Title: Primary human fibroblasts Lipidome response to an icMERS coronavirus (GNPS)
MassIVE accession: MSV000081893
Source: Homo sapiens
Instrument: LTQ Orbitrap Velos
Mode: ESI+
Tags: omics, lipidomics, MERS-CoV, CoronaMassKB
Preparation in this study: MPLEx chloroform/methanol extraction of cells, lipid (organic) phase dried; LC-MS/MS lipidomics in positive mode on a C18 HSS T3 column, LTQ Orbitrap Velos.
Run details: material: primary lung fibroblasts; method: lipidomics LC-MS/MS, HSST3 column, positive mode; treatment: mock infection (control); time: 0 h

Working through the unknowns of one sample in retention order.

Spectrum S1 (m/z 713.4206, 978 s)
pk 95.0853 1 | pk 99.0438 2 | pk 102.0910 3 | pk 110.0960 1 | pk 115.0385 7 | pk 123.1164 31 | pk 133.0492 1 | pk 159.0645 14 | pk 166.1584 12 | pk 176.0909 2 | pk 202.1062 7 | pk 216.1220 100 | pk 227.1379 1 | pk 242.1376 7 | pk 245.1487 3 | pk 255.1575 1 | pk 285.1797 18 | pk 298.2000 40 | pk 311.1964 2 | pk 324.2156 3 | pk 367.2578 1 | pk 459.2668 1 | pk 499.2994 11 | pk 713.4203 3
Best ion formula, uncertain: C36H61N2O12+.
Annotated peaks: 713.4203 C36H61N2O12+ (precursor); 499.2994 C25H43N2O8+; 298.2000 C16H28NO4+; 285.1797 C14H25N2O4+; 242.1376 C12H20NO4+; 216.1220 C10H18NO4+; 202.1062 C9H16NO4+; 166.1584 C11H20N+; 159.0645 C7H11O4+; 123.1164 C9H15+; 115.0385 C5H7O3+

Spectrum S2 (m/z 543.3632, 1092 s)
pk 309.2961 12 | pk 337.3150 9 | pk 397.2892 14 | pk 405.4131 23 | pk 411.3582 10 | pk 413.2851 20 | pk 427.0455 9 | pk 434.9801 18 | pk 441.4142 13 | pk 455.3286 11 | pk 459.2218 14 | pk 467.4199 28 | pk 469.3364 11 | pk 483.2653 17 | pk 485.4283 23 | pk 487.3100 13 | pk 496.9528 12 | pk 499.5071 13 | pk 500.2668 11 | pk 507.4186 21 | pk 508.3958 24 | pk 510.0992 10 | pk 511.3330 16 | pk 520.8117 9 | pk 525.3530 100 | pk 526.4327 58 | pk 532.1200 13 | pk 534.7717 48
Best ion formula, uncertain: C31H52NaO6+. Some main peaks are unassigned, so the spectrum may be mixed.

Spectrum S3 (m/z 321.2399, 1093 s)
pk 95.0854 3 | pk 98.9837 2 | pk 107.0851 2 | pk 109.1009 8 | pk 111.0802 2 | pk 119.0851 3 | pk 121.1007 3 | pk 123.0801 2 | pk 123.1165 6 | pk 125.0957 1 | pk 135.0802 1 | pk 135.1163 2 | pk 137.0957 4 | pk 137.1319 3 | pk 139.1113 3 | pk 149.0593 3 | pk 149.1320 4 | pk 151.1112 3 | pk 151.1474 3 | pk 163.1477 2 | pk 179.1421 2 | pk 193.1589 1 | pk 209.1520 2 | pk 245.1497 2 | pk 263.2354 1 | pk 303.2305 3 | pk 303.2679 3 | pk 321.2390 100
Best ion formula, uncertain: C18H34NaO3+. This spectrum alone may not be enough to confirm it.
Annotated peaks: 321.2390 C18H34NaO3+ (precursor); 303.2305 C18H32NaO2+ loss of H2O; 193.1589 C13H21O+; 179.1421 C12H19O+; 163.1477 C12H19+; 151.1474 C11H19+; 151.1112 C10H15O+; 149.1320 C11H17+; 139.1113 C9H15O+; 137.1319 C10H17+; 137.0957 C9H13O+; 135.1163 C10H15+; 135.0802 C9H11O+; 125.0957 C8H13O+; 123.1165 C9H15+; 123.0801 C8H11O+; 121.1007 C9H13+; 119.0851 C9H11+; 111.0802 C7H11O+; 109.1009 C8H13+; 107.0851 C8H11+; 95.0854 C7H11+

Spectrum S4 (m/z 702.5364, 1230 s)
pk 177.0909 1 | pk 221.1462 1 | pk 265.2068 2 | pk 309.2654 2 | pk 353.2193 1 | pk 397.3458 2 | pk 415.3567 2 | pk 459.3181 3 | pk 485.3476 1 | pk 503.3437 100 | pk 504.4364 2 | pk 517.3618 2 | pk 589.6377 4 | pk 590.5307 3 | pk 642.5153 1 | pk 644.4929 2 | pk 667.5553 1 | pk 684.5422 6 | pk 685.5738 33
The ion is C35H76NO12+. A better scan would help confirm this.

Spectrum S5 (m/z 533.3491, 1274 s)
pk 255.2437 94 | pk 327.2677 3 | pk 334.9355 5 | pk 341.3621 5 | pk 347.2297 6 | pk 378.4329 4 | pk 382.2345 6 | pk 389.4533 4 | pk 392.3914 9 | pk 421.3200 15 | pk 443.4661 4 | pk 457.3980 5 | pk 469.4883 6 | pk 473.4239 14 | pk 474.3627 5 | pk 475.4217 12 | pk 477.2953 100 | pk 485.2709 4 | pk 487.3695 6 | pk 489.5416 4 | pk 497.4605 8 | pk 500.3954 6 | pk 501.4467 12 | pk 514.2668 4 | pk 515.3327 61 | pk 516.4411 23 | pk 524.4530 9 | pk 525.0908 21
Best ion formula, uncertain: C30H50N2O4P+. Another ion of the same compound would help confirm this.
Annotated peaks: 477.2953 C27H44NO4P+•; 255.2437 C15H31N2O+

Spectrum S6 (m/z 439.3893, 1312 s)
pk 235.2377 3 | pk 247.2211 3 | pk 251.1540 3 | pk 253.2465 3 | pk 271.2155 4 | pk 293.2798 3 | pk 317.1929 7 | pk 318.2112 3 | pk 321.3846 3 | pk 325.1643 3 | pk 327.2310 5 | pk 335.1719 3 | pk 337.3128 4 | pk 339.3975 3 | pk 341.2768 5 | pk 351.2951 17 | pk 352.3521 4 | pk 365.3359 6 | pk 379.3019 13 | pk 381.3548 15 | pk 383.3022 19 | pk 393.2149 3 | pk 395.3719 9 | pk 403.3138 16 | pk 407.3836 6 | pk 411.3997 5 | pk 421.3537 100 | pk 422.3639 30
Precursor loses NH3 to 422.3639. Tentative formulas, best first: C26H51N2O3+ 0.57. Top candidate: [M+H]+ of C26H50N2O3. Assuming C26H51N2O3+: peaks explained: 422.3639 C26H48NO3+, 341.2768 C19H37N2O3+.

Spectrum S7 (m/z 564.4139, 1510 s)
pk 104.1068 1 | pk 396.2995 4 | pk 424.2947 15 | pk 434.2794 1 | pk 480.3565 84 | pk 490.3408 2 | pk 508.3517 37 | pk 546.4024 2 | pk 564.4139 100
Best ion formula, uncertain: C35H54N3O3+.
Annotated peaks: 564.4139 C35H54N3O3+ (precursor); 508.3517 C31H46N3O3+ loss of C4H8; 480.3565 C30H46N3O2+ loss of C5H8O; 424.2947 C26H38N3O2+; 396.2995 C25H38N3O+

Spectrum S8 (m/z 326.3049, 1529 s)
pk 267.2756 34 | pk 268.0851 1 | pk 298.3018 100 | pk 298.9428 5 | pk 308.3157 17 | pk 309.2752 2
The ion is C20H40NO2+. Some main peaks are unassigned, so the spectrum may be mixed.

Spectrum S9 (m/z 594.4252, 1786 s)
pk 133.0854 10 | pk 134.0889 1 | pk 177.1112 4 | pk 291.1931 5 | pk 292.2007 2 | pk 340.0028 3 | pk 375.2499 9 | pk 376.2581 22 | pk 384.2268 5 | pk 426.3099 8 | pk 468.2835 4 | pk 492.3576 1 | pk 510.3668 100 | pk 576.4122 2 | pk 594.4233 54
Tentative formulas, best first: C34H61NO5P+ 0.39.

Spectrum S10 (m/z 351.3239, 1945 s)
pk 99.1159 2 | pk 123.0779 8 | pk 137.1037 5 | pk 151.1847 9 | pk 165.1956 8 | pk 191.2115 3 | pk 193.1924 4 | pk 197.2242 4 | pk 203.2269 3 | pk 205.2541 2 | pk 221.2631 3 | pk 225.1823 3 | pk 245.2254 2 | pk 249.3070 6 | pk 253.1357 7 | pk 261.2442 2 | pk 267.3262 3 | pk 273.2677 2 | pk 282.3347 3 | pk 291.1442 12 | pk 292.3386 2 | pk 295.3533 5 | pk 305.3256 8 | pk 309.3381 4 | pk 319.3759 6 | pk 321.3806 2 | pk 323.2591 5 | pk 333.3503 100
The ion is C23H43O2+. A better scan would help confirm this. Some main peaks are unassigned, so the spectrum may be mixed.

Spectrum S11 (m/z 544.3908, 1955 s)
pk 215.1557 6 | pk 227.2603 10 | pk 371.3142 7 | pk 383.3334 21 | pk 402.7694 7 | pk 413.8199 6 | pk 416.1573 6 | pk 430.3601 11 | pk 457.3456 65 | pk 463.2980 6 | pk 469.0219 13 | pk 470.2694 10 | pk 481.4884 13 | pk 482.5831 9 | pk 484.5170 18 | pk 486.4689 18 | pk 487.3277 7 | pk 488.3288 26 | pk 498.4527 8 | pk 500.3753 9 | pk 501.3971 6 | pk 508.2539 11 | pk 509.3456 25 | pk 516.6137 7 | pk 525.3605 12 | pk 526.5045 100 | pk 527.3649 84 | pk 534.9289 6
Precursor loses NH3 to 527.3649, C4H8 to 488.3288.

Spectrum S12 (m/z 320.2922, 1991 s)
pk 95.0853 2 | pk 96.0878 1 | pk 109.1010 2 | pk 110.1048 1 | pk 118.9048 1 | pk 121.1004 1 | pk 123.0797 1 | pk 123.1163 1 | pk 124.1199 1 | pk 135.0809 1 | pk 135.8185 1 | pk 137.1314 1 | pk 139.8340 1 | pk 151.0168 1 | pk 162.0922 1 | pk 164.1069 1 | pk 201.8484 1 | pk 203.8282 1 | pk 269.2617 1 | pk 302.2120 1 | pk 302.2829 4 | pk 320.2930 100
Precursor loses H2O to 302.2829. Tentative formulas, best first: C21H38NO+ 0.90. Top candidate: [M+H]+ of C21H37NO. Assuming C21H38NO+: peaks explained: 302.2829 C21H36N+, 164.1069 C10H14NO+, 137.1314 C10H17+, 135.0809 C9H11O+, 123.1163 C9H15+, 123.0797 C8H11O+, 121.1004 C9H13+, 109.1010 C8H13+, 95.0853 C7H11+.

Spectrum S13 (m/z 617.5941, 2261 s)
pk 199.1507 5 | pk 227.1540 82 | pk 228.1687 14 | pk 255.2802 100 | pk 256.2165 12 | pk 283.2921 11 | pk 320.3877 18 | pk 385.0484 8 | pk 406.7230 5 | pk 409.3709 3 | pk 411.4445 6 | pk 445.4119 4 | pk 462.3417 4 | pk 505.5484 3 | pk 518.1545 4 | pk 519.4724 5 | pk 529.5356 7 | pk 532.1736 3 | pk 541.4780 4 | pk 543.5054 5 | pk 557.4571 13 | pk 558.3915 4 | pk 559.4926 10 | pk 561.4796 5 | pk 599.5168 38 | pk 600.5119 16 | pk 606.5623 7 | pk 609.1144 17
Best ion formula, uncertain: C38H78N2NaO2+. Another ion of the same compound would help confirm this.

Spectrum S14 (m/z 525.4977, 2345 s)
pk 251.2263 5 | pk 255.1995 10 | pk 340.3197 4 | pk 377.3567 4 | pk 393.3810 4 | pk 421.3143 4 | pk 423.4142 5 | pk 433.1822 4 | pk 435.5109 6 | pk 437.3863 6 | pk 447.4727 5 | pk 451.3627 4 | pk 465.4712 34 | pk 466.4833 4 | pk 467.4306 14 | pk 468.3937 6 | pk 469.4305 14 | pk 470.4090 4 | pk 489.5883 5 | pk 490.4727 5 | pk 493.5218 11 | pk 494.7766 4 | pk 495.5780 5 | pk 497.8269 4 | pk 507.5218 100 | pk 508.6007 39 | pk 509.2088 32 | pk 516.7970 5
Best ion formula, uncertain: C32H65N2O3+. A better scan would help confirm this.

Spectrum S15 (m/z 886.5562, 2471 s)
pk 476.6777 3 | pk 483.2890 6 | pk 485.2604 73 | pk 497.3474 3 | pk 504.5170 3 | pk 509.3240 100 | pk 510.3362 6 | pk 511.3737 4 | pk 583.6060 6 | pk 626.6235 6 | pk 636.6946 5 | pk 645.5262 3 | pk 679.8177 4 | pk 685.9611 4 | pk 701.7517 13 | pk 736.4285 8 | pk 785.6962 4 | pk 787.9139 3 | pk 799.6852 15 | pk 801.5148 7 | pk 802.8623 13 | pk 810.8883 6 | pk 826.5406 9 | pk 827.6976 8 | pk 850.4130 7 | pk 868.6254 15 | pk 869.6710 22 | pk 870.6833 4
Best ion formula, uncertain: C50H81NO10P+.
Annotated peaks: 510.3362 C28H49NO5P+

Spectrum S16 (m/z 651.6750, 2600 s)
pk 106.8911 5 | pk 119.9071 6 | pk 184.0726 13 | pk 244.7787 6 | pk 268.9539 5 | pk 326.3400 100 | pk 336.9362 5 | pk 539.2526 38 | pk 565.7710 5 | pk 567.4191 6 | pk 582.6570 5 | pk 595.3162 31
Best ion formula, uncertain: C42H87N2O2+.
Annotated peaks: 326.3400 C21H44NO+

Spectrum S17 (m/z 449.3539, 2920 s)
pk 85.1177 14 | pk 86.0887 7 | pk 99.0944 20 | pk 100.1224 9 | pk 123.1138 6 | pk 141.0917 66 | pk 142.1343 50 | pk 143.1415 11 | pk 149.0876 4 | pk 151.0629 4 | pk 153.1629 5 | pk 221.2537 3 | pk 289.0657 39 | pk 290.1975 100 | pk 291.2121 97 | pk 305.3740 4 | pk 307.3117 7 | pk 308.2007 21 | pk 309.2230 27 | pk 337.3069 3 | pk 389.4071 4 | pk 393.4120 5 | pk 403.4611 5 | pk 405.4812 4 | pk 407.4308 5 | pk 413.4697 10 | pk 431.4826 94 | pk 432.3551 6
By mass alone: 153.1629 C11H21+, 141.0917 C8H13O2+.

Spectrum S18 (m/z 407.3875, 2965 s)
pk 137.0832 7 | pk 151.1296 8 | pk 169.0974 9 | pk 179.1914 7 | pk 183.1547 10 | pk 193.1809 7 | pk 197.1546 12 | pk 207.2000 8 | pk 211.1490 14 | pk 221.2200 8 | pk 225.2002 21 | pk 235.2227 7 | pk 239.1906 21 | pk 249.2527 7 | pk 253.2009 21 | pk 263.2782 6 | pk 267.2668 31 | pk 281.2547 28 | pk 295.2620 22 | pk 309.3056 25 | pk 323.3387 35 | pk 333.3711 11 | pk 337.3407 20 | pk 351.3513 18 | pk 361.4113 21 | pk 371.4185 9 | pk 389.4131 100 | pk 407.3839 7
The ion is C27H51O2+. A better scan would help confirm this. Some main peaks are unassigned, so the spectrum may be mixed.

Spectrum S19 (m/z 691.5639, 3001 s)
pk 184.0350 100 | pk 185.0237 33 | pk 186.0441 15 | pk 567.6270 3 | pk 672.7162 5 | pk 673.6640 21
Tentative formulas, best first: C39H80O7P+ 0.13.
